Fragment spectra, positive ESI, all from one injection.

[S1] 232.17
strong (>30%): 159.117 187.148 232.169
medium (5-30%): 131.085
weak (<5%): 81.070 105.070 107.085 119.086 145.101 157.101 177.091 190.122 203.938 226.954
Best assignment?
Fragments with one fitting formula: 159.117 C12H15+, 145.101 C11H13+, 131.085 C10H11+, 119.086 C9H11+, 81.070 C6H9+. Retention 181 s.

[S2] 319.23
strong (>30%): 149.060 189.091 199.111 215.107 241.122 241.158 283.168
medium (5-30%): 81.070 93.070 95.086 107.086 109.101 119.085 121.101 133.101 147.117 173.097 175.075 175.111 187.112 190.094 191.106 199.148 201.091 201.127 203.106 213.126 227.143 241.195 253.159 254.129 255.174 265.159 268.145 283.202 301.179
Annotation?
Fragments with one fitting formula: 119.085 C9H11+, 109.101 C8H13+, 107.086 C8H11+, 95.086 C7H11+, 93.070 C7H9+, 81.070 C6H9+. Retention 197 s.

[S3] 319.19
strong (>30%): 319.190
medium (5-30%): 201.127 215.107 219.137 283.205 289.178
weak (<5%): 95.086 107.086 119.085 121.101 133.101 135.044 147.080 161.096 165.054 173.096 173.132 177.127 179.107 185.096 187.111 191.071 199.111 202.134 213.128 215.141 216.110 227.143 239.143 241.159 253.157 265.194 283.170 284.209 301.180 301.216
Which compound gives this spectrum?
Fragments with one fitting formula: 119.085 C9H11+, 107.086 C8H11+, 95.086 C7H11+. Retention 191 s.

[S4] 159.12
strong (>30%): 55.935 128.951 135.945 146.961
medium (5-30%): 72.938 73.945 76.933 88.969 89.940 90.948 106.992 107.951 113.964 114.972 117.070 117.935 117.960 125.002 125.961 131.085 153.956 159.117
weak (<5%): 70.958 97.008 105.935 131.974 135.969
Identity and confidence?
Unknown. Retention 184 s.

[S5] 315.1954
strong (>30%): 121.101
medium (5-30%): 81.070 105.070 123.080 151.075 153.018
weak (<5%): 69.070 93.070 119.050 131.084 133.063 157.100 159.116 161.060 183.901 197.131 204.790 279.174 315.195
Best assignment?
Fragments with one fitting formula: 123.080 C8H11O+, 105.070 C8H9+, 81.070 C6H9+. Retention 195 s.

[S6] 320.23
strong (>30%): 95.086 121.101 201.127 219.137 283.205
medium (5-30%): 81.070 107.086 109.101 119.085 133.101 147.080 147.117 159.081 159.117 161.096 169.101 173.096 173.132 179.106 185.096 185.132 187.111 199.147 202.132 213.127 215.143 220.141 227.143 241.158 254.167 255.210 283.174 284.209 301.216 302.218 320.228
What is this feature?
Ion formula probably C20H31O3+. The selected precursor is its M+1 isotope peak. Confidence 0.83. Retention 190 s.

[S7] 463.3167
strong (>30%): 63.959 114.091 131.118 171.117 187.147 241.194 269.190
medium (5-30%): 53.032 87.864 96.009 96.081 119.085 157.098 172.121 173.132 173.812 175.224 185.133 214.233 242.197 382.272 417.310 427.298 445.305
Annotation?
Fragments with one fitting formula: 171.117 C13H15+, 131.118 C6H15N2O+, 114.091 C6H12NO+, 96.081 C6H10N+, 96.009 C4H2NO2+. Retention 197 s.

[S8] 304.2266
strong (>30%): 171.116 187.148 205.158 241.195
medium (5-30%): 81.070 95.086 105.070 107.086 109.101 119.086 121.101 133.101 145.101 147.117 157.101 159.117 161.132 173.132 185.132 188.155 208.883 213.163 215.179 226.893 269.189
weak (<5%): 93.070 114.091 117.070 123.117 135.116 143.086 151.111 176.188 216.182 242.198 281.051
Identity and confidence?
Fragments with one fitting formula: 173.132 C13H17+, 159.117 C12H15+, 147.117 C11H15+, 145.101 C11H13+, 119.086 C9H11+, 109.101 C8H13+, 107.086 C8H11+, 105.070 C8H9+, 95.086 C7H11+, 81.070 C6H9+. Retention 192 s.

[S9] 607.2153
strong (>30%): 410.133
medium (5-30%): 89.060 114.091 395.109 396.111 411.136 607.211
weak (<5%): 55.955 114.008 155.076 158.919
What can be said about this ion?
Fragments with one fitting formula: 114.091 C6H12NO+, 89.060 C4H9O2+. Retention 190 s.

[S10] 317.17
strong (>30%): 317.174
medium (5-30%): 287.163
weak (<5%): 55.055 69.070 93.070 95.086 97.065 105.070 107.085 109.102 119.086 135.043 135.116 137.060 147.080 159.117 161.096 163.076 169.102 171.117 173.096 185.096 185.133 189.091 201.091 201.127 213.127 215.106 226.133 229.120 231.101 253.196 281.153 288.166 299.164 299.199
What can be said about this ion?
Fragments with one fitting formula: 171.117 C13H15+, 169.102 C13H13+, 159.117 C12H15+, 119.086 C9H11+, 109.102 C8H13+, 107.085 C8H11+, 105.070 C8H9+, 97.065 C6H9O+, 95.086 C7H11+, 93.070 C7H9+, 69.070 C5H9+. Retention 193 s.

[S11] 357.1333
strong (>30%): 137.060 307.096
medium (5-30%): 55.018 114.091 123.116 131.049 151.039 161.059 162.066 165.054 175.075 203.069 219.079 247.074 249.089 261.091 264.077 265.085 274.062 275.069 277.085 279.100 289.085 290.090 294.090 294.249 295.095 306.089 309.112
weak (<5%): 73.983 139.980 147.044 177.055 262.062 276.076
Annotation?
Fragments with one fitting formula: 114.091 C6H12NO+, 55.018 C3H3O+. Retention 182 s.

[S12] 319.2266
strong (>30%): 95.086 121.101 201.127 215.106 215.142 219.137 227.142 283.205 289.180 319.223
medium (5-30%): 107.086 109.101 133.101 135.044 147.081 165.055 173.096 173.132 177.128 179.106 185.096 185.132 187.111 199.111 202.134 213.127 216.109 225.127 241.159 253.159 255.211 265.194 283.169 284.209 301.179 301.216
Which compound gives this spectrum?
Fragments with one fitting formula: 173.132 C13H17+, 109.101 C8H13+, 107.086 C8H11+, 95.086 C7H11+. Retention 191 s.

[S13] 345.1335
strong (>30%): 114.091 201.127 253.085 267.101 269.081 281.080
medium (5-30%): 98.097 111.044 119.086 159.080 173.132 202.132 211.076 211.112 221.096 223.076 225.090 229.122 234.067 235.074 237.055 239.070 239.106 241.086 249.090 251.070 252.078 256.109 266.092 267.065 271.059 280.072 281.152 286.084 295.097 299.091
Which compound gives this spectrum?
Fragments with one fitting formula: 173.132 C13H17+, 119.086 C9H11+, 114.091 C6H12NO+, 111.044 C6H7O2+, 98.097 C6H12N+. Retention 185 s.

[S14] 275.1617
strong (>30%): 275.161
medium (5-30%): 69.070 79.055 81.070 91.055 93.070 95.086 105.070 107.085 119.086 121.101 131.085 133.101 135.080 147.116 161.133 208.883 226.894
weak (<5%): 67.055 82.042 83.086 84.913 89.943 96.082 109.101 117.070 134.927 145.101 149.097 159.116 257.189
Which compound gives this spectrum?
Fragments with one fitting formula: 161.133 C12H17+, 119.086 C9H11+, 109.101 C8H13+, 107.085 C8H11+, 105.070 C8H9+, 95.086 C7H11+, 93.070 C7H9+, 91.055 C7H7+, 83.086 C6H11+, 81.070 C6H9+, 79.055 C6H7+, 69.070 C5H9+, 67.055 C5H7+. Retention 183 s.

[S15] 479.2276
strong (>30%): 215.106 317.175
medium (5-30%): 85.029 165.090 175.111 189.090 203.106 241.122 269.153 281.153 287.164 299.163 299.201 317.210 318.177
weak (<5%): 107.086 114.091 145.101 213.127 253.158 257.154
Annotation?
Fragments with one fitting formula: 85.029 C4H5O2+. Retention 191 s.

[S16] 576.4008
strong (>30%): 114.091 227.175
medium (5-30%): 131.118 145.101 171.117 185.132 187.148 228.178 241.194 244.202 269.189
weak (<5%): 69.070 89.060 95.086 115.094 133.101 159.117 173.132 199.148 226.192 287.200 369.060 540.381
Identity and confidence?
Fragments with one fitting formula: 171.117 C13H15+, 145.101 C11H13+, 131.118 C6H15N2O+, 114.091 C6H12NO+. Retention 201 s.

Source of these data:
Species: Euphorbiaceae
Instrument: Q-Exactive Plus
Preparation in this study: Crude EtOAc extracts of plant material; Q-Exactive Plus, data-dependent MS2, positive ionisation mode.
Extract: ethyl acetate
Material: plant crude extract
Method: Q-Exactive Plus, ddMS2, positive mode
Setting: New Caledonia
Project: New Caledonian Euphorbiaceae part1
Keywords: euphorbiaceae, new-caledonia
